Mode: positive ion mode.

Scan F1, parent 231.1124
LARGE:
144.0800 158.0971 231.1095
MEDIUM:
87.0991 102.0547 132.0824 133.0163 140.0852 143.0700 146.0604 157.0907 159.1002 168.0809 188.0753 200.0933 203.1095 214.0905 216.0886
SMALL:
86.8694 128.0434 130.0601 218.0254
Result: The ion is C13H15N2O2+. A better scan would help confirm this. RT 2.1 min.

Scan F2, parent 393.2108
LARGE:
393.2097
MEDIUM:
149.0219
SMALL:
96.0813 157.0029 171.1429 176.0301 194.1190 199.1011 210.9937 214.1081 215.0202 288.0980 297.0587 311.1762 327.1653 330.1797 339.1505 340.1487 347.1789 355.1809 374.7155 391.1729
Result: Tentative composition C16H34NaO9+. This ion alone may not settle the call. RT 2.1 min.

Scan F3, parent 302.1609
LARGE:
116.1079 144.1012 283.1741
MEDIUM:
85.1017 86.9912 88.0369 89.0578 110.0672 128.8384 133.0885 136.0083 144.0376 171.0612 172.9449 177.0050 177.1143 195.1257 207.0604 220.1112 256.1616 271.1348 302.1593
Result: Tentative composition C14H24NO6+. A better scan would help confirm this. RT 2.1 min.

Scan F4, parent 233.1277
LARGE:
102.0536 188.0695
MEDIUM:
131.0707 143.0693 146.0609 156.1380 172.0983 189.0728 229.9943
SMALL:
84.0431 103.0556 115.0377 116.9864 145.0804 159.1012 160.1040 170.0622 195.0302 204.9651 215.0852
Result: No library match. No formula scored well. Neutral losses: C2H7N to 188.0695. Fragments with one fitting formula: 156.1380 C9H18NO+. RT 2.1 min.

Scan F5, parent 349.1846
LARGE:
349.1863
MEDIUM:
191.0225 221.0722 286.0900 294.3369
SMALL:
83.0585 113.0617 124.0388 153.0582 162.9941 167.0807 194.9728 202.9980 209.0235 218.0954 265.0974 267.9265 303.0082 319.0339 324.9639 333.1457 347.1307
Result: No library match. No formula scored well. Fragments with one fitting formula: 167.0807 C8H11N2O2+, 124.0388 C6H6NO2+. RT 2.1 min.

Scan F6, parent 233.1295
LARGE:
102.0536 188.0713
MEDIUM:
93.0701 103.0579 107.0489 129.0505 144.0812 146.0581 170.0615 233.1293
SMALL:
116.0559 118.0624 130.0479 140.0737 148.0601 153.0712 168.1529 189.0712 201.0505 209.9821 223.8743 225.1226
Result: Tentative composition C13H17N2O2+. The call may need more than this one scan. RT 2.1 min.
Ranked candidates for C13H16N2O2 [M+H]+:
2-(dimethylamino)-3-(1H-indol-3-yl)propanoic acid, CN(C)C(Cc1c[nH]c2ccccc12)C(=O)O, p=29%
other, p=71%
Assigned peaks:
m/z 93.0701 C7H9+ (C6H8N2O2 lost)
m/z 102.0536 C4H8NO2+ (C9H9N lost)
m/z 107.0489 C7H7O+ (C6H10N2O lost)
m/z 144.0812 C10H10N+ (C3H7NO2 lost)
m/z 233.1293 C13H17N2O2+ precursor

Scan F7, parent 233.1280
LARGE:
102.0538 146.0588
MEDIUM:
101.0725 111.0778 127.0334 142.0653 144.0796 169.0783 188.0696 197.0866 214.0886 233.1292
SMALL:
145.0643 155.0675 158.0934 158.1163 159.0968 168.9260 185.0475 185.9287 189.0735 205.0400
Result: Tentative composition C13H17N2O2+. The call may need more than this one scan. RT 2.1 min.
Ranked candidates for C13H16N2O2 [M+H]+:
2-(dimethylamino)-3-(1H-indol-3-yl)propanoic acid, CN(C)C(Cc1c[nH]c2ccccc12)C(=O)O, p=41%
other, p=59%
Assigned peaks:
m/z 102.0538 C4H8NO2+ (C9H9N lost)
m/z 142.0653 C10H8N+ (C3H9NO2 lost)
m/z 144.0796 C10H10N+ (C3H7NO2 lost)
m/z 145.0643 C10H9O+ (C3H8N2O lost)
m/z 146.0588 C9H8NO+ (C4H9NO lost)
m/z 188.0696 C11H10NO2+ (C2H7N lost)
m/z 233.1292 C13H17N2O2+ precursor

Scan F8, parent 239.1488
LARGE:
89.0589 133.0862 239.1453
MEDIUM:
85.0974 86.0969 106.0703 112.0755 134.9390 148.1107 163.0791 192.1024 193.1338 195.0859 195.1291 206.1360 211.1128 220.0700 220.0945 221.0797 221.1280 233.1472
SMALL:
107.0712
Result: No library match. No formula scored well. Fragments with one fitting formula: 112.0755 C6H10NO+. RT 2.2 min.

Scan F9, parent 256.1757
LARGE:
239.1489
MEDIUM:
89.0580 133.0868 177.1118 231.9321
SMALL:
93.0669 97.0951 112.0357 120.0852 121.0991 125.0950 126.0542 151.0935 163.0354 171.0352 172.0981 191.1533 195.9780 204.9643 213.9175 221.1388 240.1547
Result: Tentative composition C10H26NO6+. RT 2.2 min.
Ranked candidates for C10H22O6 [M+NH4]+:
pentaethylene glycol, OCCOCCOCCOCCOCCO, p=30%
other, p=70%
Assigned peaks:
m/z 125.0950 C8H13O+ (C2H13NO5 lost)
m/z 126.0542 C6H8NO2+ (C4H18O4 lost)
m/z 177.1118 C8H17O4+ (C2H9NO2 lost)
m/z 239.1489 C10H23O6+ (NH3 lost)

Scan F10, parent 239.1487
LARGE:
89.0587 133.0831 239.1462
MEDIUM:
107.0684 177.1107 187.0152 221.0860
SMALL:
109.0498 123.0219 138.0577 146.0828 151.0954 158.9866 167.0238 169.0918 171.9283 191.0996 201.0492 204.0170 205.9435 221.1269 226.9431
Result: Likely formula C10H22O6 ([M+H]+, ion C10H23O6+). RT 2.2 min.

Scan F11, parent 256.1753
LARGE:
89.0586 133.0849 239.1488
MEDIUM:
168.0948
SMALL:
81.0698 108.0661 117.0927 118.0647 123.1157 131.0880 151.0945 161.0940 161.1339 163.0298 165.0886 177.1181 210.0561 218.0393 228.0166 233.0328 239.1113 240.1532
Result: [M+NH4]+ of C10H22O6; best candidate, uncertain: pentaethylene glycol, OCCOCCOCCOCCOCCO. This ion alone may not settle the call. RT 2.2 min.
Assigned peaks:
m/z 81.0698 C6H9+ (C4H17NO6 lost)
m/z 89.0586 C4H9O2+ (C6H17NO4 lost)
m/z 123.1157 C9H15+ (CH11NO6 lost)
m/z 133.0849 C6H13O3+ (C4H13NO3 lost)
m/z 239.1488 C10H23O6+ (NH3 lost)

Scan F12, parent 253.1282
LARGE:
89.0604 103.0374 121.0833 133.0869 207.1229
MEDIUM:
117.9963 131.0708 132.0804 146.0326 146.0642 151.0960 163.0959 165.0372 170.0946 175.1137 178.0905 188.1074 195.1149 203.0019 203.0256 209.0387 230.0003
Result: Tentative composition C10H21O7+. RT 2.2 min.

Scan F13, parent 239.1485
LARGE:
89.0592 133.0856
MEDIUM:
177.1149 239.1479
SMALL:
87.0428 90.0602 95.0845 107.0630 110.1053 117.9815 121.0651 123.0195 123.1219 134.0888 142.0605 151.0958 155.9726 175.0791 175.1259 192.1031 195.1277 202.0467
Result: Likely formula C10H22O6 ([M+H]+, ion C10H23O6+). RT 2.2 min.
Ranked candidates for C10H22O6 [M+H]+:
pentaethylene glycol, OCCOCCOCCOCCOCCO, p=44%
other, p=56%
Assigned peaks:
m/z 89.0592 C4H9O2+ (C6H14O4 lost)
m/z 133.0856 C6H13O3+ (C4H10O3 lost)
m/z 151.0958 C6H15O4+ (C4H8O2 lost)
m/z 239.1479 C10H23O6+ precursor

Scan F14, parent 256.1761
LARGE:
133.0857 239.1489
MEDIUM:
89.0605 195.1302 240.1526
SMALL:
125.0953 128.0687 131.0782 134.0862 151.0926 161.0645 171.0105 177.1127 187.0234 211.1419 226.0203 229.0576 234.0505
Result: [M+NH4]+ of C10H22O6; best candidate, uncertain: pentaethylene glycol, OCCOCCOCCOCCOCCO. This ion alone may not settle the call. RT 2.2 min.
Assigned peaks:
m/z 133.0857 C6H13O3+ (C4H13NO3 lost)
m/z 239.1489 C10H23O6+ (NH3 lost)

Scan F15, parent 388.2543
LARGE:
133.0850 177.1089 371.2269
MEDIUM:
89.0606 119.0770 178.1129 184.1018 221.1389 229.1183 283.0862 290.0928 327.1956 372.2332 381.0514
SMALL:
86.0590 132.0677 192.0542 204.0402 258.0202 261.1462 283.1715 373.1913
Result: Likely Octaethylene glycol, OCCOCCOCCOCCOCCOCCOCCOCCO (C16H34O9, [M+NH4]+). RT 2.2 min.

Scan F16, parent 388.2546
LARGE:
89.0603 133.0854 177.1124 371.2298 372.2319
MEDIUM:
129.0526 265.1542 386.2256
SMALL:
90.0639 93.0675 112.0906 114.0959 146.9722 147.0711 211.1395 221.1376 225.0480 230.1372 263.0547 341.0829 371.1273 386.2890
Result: Tentative composition C16H38NO9+. RT 2.3 min.
Assigned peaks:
m/z 89.0603 C4H9O2+
m/z 133.0854 C6H13O3+
m/z 177.1124 C8H17O4+

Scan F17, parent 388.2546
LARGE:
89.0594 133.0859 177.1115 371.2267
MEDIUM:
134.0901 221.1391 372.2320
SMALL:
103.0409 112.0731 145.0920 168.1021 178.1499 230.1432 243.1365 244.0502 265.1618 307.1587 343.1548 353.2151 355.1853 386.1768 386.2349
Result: Likely Octaethylene glycol, OCCOCCOCCOCCOCCOCCOCCOCCO (C16H34O9, [M+NH4]+). A better scan would help confirm this. RT 2.3 min.
Ranked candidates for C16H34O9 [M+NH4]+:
Octaethylene glycol, OCCOCCOCCOCCOCCOCCOCCOCCO, p=78%
other, p=22%
Assigned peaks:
m/z 89.0594 C4H9O2+ (piece *CCOCCO)
m/z 133.0859 C6H13O3+ (piece *CCOCCOCCO)
m/z 168.1021 C9H14NO2+
m/z 177.1115 C8H17O4+ (piece *CCOCCOCCOCCO)
m/z 353.2151 C16H33O8+ (H2O + NH3 lost)
m/z 371.2267 C16H35O9+ (NH3 lost)

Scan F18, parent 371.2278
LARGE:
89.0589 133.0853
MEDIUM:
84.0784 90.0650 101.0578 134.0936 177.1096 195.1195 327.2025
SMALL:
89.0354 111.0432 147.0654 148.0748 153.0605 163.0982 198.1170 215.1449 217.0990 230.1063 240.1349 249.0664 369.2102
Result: Tentative composition C16H35O9+. RT 2.3 min.
Assigned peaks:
m/z 89.0589 C4H9O2+
m/z 111.0432 C6H7O2+
m/z 133.0853 C6H13O3+
m/z 147.0654 C6H11O4+

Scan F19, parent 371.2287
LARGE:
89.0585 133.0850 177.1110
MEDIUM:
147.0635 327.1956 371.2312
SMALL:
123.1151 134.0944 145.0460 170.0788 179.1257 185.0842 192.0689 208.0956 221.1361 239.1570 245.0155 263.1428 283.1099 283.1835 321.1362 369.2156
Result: Tentative composition C16H35O9+. A better scan would help confirm this. RT 2.3 min.
Assigned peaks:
m/z 89.0585 C4H9O2+
m/z 133.0850 C6H13O3+
m/z 177.1110 C8H17O4+ (C8H18O5 lost)

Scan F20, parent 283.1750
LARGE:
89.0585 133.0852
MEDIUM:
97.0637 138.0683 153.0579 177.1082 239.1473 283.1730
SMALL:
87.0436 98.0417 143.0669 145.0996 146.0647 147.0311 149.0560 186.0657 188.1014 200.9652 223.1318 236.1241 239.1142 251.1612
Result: [M+H]+ of C12H26O7; best candidate, uncertain: Hexaethylene glycol, OCCOCCOCCOCCOCCOCCO. RT 2.3 min.
Ranked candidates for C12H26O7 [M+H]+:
Hexaethylene glycol, OCCOCCOCCOCCOCCOCCO, p=56%
other, p=44%
Assigned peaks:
m/z 87.0436 C4H7O2+ (C8H20O5 lost)
m/z 89.0585 C4H9O2+ (C8H18O5 lost)
m/z 97.0637 C6H9O+ (C6H18O6 lost)
m/z 133.0852 C6H13O3+ (C6H14O4 lost)
m/z 239.1473 C10H23O6+ (C2H4O lost)
m/z 283.1730 C12H27O7+ precursor

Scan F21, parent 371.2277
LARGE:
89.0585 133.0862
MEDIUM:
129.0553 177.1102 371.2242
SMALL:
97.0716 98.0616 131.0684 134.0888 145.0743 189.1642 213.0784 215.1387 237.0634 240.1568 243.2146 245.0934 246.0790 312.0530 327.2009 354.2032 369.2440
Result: Tentative composition C16H35O9+. RT 2.3 min.
Assigned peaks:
m/z 89.0585 C4H9O2+
m/z 133.0862 C6H13O3+
m/z 327.2009 C14H31O8+ (C2H4O lost)
m/z 371.2242 C16H35O9+ precursor

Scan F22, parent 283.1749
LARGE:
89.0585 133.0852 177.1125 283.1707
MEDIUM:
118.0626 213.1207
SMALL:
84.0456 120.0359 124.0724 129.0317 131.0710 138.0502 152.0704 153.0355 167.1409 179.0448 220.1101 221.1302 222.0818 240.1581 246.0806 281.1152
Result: [M+H]+ of C12H26O7; best candidate, uncertain: Hexaethylene glycol, OCCOCCOCCOCCOCCOCCO. Likely class: Organooxygen compounds. RT 2.3 min.
Ranked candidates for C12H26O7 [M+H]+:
Hexaethylene glycol, OCCOCCOCCOCCOCCOCCO, p=56%
other, p=44%
Assigned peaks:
m/z 89.0585 C4H9O2+ (C8H18O5 lost)
m/z 133.0852 C6H13O3+ (C6H14O4 lost)
m/z 177.1125 C8H17O4+ (C4H10O3 lost)

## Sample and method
Organism or sample type: Homo sapiens
Acquired on: maXis
Study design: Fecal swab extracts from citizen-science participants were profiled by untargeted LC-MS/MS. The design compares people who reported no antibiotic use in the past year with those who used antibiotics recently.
Material: feces (swab extract)
Extract: 90% ethanol
Method: RP C18 LC-MS/MS positive, maXis qTOF
Dataset: AMG 500 antibiotics 09222016
